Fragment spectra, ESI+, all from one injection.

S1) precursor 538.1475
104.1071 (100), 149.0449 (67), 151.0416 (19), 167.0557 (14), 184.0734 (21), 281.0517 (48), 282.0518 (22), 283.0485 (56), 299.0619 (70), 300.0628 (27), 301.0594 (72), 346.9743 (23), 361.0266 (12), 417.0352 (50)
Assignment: Small ions: 149.0449 C5H9O5+, 104.1071 C5H14NO+. RT = 31.9 min

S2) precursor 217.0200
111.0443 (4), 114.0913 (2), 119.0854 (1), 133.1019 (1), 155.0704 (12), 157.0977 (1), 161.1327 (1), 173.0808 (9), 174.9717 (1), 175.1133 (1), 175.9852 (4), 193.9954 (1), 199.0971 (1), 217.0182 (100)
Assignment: No annotation. RT = 29.8 min

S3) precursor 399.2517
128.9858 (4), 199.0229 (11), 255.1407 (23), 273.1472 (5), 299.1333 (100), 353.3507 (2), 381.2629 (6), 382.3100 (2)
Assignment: Composition C18H40O7P+; not identified further. A better scan would help confirm this. Some main peaks are unassigned, so the spectrum may be mixed. RT = 27.0 min

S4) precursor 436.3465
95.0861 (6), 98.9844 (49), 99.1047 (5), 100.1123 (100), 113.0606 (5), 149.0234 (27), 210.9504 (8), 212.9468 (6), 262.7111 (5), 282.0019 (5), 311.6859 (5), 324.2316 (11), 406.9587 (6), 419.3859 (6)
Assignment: Small ions: 100.1123 C6H14N+, 95.0861 C7H11+. RT = 37.8 min

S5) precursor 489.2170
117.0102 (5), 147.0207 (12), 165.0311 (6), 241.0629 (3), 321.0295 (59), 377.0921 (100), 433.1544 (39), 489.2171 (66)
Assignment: Formula candidates: C28H35NaO4P+ (96% of fragment height). Neutral losses: C4H8 to 433.1544. RT = 19.3 min

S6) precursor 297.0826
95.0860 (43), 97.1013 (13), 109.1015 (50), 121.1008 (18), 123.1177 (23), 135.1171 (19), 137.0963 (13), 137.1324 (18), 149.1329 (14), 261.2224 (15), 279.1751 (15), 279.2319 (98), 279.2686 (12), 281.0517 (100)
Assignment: Small ions: 95.0860 C7H11+. RT = 19.8 min

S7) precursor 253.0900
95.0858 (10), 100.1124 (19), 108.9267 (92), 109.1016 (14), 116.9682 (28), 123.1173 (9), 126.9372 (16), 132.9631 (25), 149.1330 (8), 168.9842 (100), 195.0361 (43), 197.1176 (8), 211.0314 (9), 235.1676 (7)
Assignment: Small ions: 149.1330 C11H17+, 123.1173 C9H15+, 109.1016 C8H13+, 95.0858 C7H11+. RT = 34.5 min

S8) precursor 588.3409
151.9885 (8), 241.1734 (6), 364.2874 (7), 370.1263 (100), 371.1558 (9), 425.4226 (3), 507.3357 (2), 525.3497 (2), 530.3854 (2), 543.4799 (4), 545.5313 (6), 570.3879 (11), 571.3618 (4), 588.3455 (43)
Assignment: Tentative composition C33H47N3NaO5+. A better scan would help confirm this. RT = 21.3 min

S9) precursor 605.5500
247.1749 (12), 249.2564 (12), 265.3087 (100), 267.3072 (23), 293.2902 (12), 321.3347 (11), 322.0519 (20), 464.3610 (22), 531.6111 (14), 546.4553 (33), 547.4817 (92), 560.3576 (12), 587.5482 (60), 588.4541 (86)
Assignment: Composition C39H73O4+; not identified further. A better scan would help confirm this. RT = 23.0 min

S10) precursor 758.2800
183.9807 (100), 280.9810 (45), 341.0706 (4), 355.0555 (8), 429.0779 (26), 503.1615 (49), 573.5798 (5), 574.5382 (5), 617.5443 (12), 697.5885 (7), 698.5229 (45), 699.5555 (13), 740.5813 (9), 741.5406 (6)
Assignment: Reads as siloxane background ion. A better scan would help confirm this. Estimated probability 0.92. RT = 35.1 min

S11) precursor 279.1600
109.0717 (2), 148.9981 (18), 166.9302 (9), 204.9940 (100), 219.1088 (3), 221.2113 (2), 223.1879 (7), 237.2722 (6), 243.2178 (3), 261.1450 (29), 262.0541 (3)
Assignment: Composition C16H23O4+; not identified further. A better scan would help confirm this. Some main peaks are unassigned, so the spectrum may be mixed. RT = 37.7 min

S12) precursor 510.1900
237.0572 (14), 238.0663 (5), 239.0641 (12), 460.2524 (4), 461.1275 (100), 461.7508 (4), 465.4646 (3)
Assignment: Formula candidates: C23H32N3O8S+ (72% of fragment height). RT = 35.3 min

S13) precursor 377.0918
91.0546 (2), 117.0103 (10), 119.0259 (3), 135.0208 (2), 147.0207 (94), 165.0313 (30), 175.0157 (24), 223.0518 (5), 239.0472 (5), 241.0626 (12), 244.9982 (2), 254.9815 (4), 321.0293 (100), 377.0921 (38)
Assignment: Reads as metal adduct ion. Estimated probability 0.66. RT = 19.7 min

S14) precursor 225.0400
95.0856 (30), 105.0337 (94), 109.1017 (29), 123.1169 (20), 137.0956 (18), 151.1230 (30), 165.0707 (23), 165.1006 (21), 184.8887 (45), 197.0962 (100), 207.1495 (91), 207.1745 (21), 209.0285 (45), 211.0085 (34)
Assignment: Unassigned. RT = 32.3 min

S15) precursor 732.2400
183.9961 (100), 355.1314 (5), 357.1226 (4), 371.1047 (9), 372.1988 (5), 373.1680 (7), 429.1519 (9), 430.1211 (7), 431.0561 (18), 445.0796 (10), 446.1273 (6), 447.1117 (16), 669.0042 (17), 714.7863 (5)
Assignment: Formula candidates: C37H38N3O13+ (80% of fragment height). RT = 36.0 min

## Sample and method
Source: Mus musculus
Instrument: LTQ Orbitrap Velos
This injection: material: lung; method: lipidomics LC-MS/MS positive mode, LTQ Orbitrap Velos; time: 1 days
Dataset: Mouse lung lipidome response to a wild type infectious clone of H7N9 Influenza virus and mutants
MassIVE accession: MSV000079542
